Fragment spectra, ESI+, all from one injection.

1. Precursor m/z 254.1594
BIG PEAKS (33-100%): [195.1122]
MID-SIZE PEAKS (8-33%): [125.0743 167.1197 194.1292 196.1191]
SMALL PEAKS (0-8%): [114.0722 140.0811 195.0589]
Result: [M+H]+ of C11H19N5O2; a weak lead is Verpacamide A, NC(N)=NCCCC1NC(=O)C2CCCN2C1=O or something close to it. A better scan would help confirm this. Observed at 31 s.
Structure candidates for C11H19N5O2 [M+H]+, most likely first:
57% Verpacamide A, NC(N)=NCCCC1NC(=O)C2CCCN2C1=O
43% something else
Peaks:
m/z 196.1191 C8H14N5O+ (C3H6O lost)
m/z 195.1122 C10H15N2O2+ (CH5N3 lost)
m/z 194.1292 C10H16N3O+ (CH4N2O lost)
m/z 140.0811 C6H10N3O+

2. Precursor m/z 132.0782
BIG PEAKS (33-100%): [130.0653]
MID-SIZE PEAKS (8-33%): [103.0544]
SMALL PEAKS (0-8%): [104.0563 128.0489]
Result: No confident match or formula. Observed at 38 s.

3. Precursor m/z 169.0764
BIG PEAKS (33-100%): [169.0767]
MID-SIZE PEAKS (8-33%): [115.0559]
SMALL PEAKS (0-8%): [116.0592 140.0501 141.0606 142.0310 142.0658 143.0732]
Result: Ion formula C11H9N2+; adduct and structure open. A better scan would help confirm this. Observed at 160 s.

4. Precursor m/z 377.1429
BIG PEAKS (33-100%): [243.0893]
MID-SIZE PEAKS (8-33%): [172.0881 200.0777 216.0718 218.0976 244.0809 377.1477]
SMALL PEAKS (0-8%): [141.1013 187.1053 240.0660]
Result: Tentatively Riboflavin, Cc1cc2nc3c(=O)[nH]c(=O)nc-3n(CC(O)C(O)C(O)CO)c2cc1C (C17H20N4O6, [M+H]+). Likely class: Pteridines and derivatives. Observed at 165 s.
Structure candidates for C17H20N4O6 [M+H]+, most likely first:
66% Riboflavin, Cc1cc2nc3c(=O)[nH]c(=O)nc-3n(CC(O)C(O)C(O)CO)c2cc1C
7% Cc1cc2nc3[nH]c(=O)n(CC(O)C(O)C(O)CO)c(=O)c3nc2cc1C
7% Cc1cc2nc(-c3nnco3)c(=O)n(CC(O)C(O)C(O)CO)c2cc1C
5% Cc1cccc2c1nc1c(=O)n(C)c(=O)nc-1n2CC(O)C(O)C(O)CO
4% Cc1cc2nc3c(=O)[nH]c(=O)[nH]c3nc2cc1CCC(O)C(O)C(O)CO
11% something else
Peaks:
m/z 377.1477 C17H21N4O6+ (precursor)
m/z 244.0809 C10H14NO6+
m/z 240.0660 C14H10NO3+
m/z 218.0976 C16H12N+
m/z 141.1013 C7H13N2O+

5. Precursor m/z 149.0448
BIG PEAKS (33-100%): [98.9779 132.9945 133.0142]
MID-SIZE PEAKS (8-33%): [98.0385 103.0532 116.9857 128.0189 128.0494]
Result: Ion formula probably C6H13S2+. A better scan would help confirm this. Much of the strong signal is not assigned to this ion. Observed at 192 s.

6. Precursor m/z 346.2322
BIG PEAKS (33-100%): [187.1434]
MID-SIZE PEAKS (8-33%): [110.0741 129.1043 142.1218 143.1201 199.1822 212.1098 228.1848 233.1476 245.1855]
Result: Ion formula probably C16H32N3O5+. Another ion of the same compound would help confirm this. Observed at 209 s.
Peaks:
m/z 245.1855 C12H25N2O3+
m/z 233.1476 C10H21N2O4+
m/z 199.1822 C11H23N2O+
m/z 187.1434 C9H19N2O2+
m/z 142.1218 C8H16NO+

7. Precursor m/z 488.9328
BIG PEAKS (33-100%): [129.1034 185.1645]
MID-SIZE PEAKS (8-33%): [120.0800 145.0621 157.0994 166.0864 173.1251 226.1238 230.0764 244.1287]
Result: Low-mass fragments fit 129.1034 C6H13N2O+. Observed at 225 s.

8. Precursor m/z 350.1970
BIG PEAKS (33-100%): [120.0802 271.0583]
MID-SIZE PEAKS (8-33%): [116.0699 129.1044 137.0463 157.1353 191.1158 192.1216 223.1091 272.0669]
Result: Low-mass fragments fit 116.0699 C5H10NO2+. Observed at 226 s.

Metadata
Source given for the study: animalia
Acquired on: maXis
Preparation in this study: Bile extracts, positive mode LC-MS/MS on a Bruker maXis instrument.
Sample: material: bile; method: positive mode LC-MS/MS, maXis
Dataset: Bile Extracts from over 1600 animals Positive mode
